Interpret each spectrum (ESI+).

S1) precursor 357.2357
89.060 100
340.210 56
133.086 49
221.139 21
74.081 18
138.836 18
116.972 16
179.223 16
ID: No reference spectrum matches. Formula: undetermined. Mass differences fit NH3 to 340.210. By mass alone: 133.086 C6H13O3+.

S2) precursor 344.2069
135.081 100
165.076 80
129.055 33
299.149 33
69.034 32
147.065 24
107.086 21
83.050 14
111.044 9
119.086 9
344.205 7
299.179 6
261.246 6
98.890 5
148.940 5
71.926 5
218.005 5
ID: Best ion formula, uncertain: C17H30NO6+.
Peak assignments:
  m/z 69.034 C4H5O+
  m/z 83.050 C5H7O+
  m/z 107.086 C8H11+
  m/z 111.044 C6H7O2+
  m/z 119.086 C9H11+
  m/z 129.055 C6H9O3+
  m/z 135.081 C9H11O+
  m/z 147.065 C6H11O4+
  m/z 165.076 C6H13O5+
  m/z 299.149 C15H23O6+ (loss of C2H7N)
  m/z 344.205 C17H30NO6+ precursor

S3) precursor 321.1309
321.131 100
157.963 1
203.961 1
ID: The ion is C15H22NaO6+. This ion alone may not settle the call.

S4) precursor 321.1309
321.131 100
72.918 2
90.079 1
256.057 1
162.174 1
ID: The ion is C15H22NaO6+. This ion alone may not settle the call.

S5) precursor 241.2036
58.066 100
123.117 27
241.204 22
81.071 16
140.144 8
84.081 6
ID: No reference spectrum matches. Formula: undetermined. By mass alone: 140.144 C9H18N+, 84.081 C5H10N+.

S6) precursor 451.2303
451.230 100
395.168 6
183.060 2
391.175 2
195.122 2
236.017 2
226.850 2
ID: Best ion formula, uncertain: C22H36NaO8+.

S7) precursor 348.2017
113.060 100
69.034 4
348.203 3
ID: Best ion formula, uncertain: C16H30NO7+. Likely class: Carboxylic acids and derivatives.
Peak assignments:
  m/z 113.060 C6H9O2+
  m/z 348.203 C16H30NO7+ precursor

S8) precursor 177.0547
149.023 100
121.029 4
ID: Best ion formula, uncertain: C10H9O3+. May be an in-source fragment.
Peak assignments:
  m/z 121.029 C7H5O2+ (loss of C3H4O)
  m/z 149.023 C8H5O3+ (loss of C2H4)

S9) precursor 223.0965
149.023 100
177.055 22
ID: [M+H]+ of C12H14O4; best candidate, uncertain: Diethyl phthalate, CCOC(=O)c1ccccc1C(=O)OCC. Likely class: Benzene and substituted derivatives.
Peak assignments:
  m/z 149.023 C8H5O3+ (loss of C4H10O)
  m/z 177.055 C10H9O3+ (loss of C2H6O)
Candidates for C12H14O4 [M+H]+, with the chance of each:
  Diethyl phthalate, CCOC(=O)c1ccccc1C(=O)OCC (0.54)
  Monobutyl phthalate, CCCCOC(=O)c1ccccc1C(=O)O (0.09)
  none of these (0.37)

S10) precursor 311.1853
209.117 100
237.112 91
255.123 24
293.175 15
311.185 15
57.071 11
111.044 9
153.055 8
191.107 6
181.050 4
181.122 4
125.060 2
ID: Likely formula C17H26O5 ([M+H]+, ion C17H27O5+).
Peak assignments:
  m/z 57.071 C4H9+
  m/z 111.044 C6H7O2+
  m/z 153.055 C8H9O3+
  m/z 181.050 C9H9O4+
  m/z 191.107 C12H15O2+
  m/z 209.117 C12H17O3+
  m/z 237.112 C13H17O4+ (loss of C4H10O)
  m/z 255.123 C13H19O5+ (loss of C4H8)
  m/z 293.175 C17H25O4+ (loss of H2O)
  m/z 311.185 C17H27O5+ precursor

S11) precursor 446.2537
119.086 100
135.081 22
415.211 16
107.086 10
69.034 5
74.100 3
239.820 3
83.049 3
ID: Likely formula C25H32O6 ([M+NH4]+, ion C25H36NO6+).
Peak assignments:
  m/z 69.034 C4H5O+
  m/z 107.086 C8H11+
  m/z 119.086 C9H11+
  m/z 135.081 C9H11O+
Candidates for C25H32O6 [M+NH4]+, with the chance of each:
  Cc1ccc(C2OC(C(O)CO)C3OC(c4ccc(C)c(C)c4)OC(C)C3O2)cc1C (0.13)
  Cc1ccc(C2OC3COC(c4ccc(C(C)C)cc4)OC3C(C(O)CO)O2)cc1C (0.09)
  Cc1ccc(C2OCC3OC(c4ccc(C(C)C)cc4)OC(C(O)CO)C3O2)cc1C (0.05)
  none of these (0.73)

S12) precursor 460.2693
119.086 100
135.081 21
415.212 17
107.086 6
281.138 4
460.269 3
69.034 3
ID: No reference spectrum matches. Tentative formulas, best first: C26H38NO6+, score 0.87. If C26H38NO6+: fragments: 415.212 C24H31O6+, 281.138 C15H21O5+, 135.081 C9H11O+, 119.086 C9H11+, 107.086 C8H11+. Mass differences fit C2H7N to 415.212.

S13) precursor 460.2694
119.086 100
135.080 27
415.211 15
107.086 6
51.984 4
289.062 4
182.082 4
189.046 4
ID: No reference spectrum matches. Formula: undetermined. By mass alone: 135.080 C9H11O+, 119.086 C9H11+, 107.086 C8H11+.

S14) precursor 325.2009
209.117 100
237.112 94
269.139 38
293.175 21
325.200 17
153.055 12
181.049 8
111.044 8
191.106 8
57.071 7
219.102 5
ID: Likely formula C18H28O5 ([M+H]+, ion C18H29O5+).
Peak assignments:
  m/z 57.071 C4H9+
  m/z 111.044 C6H7O2+
  m/z 153.055 C8H9O3+
  m/z 181.049 C9H9O4+
  m/z 191.106 C12H15O2+
  m/z 209.117 C12H17O3+
  m/z 237.112 C13H17O4+ (loss of C5H12O)
  m/z 269.139 C14H21O5+ (loss of C4H8)
  m/z 293.175 C17H25O4+ (loss of CH4O)
  m/z 325.200 C18H29O5+ precursor

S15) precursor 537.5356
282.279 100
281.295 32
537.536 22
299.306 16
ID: [M+H]+ of C34H68N2O2; probably N-[2-(hexadecanoylamino)ethyl]hexadecanamide, CCCCCCCCCCCCCCCC(=O)NCCNC(=O)CCCCCCCCCCCCCCC or a near isomer. Likely class: Fatty Acyls.
Peak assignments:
  m/z 281.295 C18H37N2+
  m/z 282.279 C18H36NO+
  m/z 299.306 C18H39N2O+
  m/z 537.536 C34H69N2O2+ precursor
Candidates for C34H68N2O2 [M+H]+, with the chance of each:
  N-[2-(hexadecanoylamino)ethyl]hexadecanamide, CCCCCCCCCCCCCCCC(=O)NCCNC(=O)CCCCCCCCCCCCCCC (0.73)
  2-hexyl-N-[2-(2-hexyldecanoylamino)ethyl]decanamide, CCCCCCCCC(CCCCCC)C(=O)NCCNC(=O)C(CCCCCC)CCCCCCCC (0.04)
  none of these (0.23)

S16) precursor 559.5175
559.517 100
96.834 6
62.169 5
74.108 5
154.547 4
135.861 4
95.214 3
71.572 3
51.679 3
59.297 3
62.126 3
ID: The ion is C34H68N2NaO2+. This ion alone may not settle the call.

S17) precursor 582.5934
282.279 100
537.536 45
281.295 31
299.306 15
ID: Tentatively N-[2-(hexadecanoylamino)ethyl]octadecanamide, CCCCCCCCCCCCCCCCCC(=O)NCCNC(=O)CCCCCCCCCCCCCCC or a related isomer (C36H72N2O2, [M+NH4]+).
Peak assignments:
  m/z 281.295 C18H37N2+
  m/z 282.279 C18H36NO+
  m/z 299.306 C18H39N2O+
  m/z 537.536 C34H69N2O2+ (loss of C2H7N)
Candidates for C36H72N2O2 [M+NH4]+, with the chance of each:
  N-[2-(hexadecanoylamino)ethyl]octadecanamide, CCCCCCCCCCCCCCCCCC(=O)NCCNC(=O)CCCCCCCCCCCCCCC (0.64)
  none of these (0.36)

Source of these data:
Run details: a blank or control run
